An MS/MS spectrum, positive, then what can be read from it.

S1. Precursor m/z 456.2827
83.060	10	C4H7N2+
84.045	4	C4H6NO+
86.097	100	C5H12N+
98.060	3
116.071	4
129.066	2
133.061	7	C4H9N2O3+
147.076	3
180.113	17	C9H14N3O+
181.097	17	C9H13N2O2+
183.149	37	C10H19N2O+
185.165	3
195.077	3
196.060	2
199.180	3
208.108	48	C10H14N3O2+
209.092	15	C10H13N2O3+
211.144	30	C11H19N2O2+
213.087	3
214.127	2
227.176	3
229.155	4
230.114	4
231.170	21	C11H23N2O3+
246.145	5	C10H20N3O4+
294.181	8	C15H24N3O3+
321.192	2
322.176	3
324.228	4
326.171	3
339.202	8	C16H27N4O4+
343.198	12	C15H27N4O5+
438.271	34	C21H36N5O5+ (loss of H2O)
439.254	5	C21H35N4O6+ (loss of NH3)
456.282	23	C21H38N5O6+ (precursor)
Interpretation: Likely formula C21H37N5O6 ([M+H]+, ion C21H38N5O6+). tR 112 s.

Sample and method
Source: Zea mays
MS platform: Q-Exactive
Preparation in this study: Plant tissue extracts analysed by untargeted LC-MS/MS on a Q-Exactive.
Sample metadata: material: seed; time: time point T2; treatment: uninoculated control
Dataset: Corn Time Laps II
Keywords: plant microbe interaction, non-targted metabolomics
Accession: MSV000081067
